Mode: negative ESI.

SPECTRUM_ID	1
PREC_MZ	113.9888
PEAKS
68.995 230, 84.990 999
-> Ion C2F3O2-, likely [M-H]- of C2HF3O2; structure open. The selected precursor is its M+1 isotope peak. RT = 0.7 min CE 40.

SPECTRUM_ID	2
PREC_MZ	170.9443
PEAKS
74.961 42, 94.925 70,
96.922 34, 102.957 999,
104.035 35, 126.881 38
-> Reads as inorganic or metal-containing ion. RT = 0.7 min CE 40.

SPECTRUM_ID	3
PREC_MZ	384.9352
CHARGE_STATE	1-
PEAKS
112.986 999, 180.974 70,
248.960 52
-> Probably not a sample metabolite as such: salt cluster ion, C6O6F9Na2-. RT = 0.7 min CE 40.

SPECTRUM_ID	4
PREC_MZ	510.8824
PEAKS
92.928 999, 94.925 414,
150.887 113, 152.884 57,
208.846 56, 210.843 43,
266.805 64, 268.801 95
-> Reads as inorganic or metal-containing ion. RT = 0.7 min CE 40.

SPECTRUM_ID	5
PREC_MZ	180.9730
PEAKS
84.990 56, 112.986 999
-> [M-H+HCOONa]- of C2HF3O2; best candidate, uncertain: Trifluoroacetic acid, O=C(O)C(F)(F)F. Another ion of the same compound would help confirm this. RT = 0.7 min CE 40.
Peaks:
84.990 CF3O- loss of C2HNaO3
112.986 C2F3O2- loss of CHNaO2

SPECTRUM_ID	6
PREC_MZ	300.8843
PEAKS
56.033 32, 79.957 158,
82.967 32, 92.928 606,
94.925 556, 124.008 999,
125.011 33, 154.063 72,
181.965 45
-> Reads as inorganic or metal-containing ion. RT = 0.7 min CE 40.

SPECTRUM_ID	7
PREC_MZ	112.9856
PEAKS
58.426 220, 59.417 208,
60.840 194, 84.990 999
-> Ion C2F3O2-, likely [M-H]- of C2HF3O2; structure open. This scan alone may not settle the call. RT = 0.7 min CE 40.
Peaks:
84.990 CF3O- loss of CO
Candidates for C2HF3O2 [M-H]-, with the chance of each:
2,2-difluoro-2-hydroxyacetyl fluoride, O=C(F)C(O)(F)F (0.30)
Trifluoroacetic acid, O=C(O)C(F)(F)F (0.20)
oxido(2,2,2-trifluoroethylidene)oxidanium, [O-][O+]=CC(F)(F)F (0.07)
fluoro 2,2-difluoroacetate, O=C(OF)C(F)F (0.06)
something else (0.37)

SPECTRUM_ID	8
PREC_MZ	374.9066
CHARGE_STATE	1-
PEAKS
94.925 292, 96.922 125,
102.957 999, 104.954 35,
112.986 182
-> Reads as inorganic or metal-containing ion. RT = 0.7 min CE 40.

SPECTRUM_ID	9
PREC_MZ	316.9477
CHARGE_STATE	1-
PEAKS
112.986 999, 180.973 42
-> Reads as inorganic or metal-containing ion. RT = 0.7 min CE 40.

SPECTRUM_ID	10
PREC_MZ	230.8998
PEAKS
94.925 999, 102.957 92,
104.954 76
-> Reads as inorganic or metal-containing ion. RT = 0.7 min CE 40.

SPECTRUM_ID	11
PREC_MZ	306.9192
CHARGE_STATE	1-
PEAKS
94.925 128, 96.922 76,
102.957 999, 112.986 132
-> Reads as inorganic or metal-containing ion. RT = 0.7 min CE 40.

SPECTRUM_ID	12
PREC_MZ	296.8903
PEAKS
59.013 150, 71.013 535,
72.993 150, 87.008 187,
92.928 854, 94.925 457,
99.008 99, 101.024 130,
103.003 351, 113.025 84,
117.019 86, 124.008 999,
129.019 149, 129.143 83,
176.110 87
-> Unknown. RT = 0.7 min CE 40.

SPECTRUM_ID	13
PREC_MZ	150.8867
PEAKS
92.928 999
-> Reads as inorganic or metal-containing ion. This scan alone may not settle the call. RT = 0.8 min CE 40.

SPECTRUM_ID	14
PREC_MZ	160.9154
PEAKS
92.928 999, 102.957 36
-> Probably not a sample metabolite as such: salt cluster ion, CHO2Cl2Na2-. RT = 0.7 min CE 40.

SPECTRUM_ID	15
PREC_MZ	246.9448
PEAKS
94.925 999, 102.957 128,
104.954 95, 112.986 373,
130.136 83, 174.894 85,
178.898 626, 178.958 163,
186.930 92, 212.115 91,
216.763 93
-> Reads as inorganic or metal-containing ion. RT = 0.7 min CE 40.

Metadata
Source: Canis lupus familiaris
Mass spectrometer: Thermo Q Exactive Orbitrap
Material: serum
Sample: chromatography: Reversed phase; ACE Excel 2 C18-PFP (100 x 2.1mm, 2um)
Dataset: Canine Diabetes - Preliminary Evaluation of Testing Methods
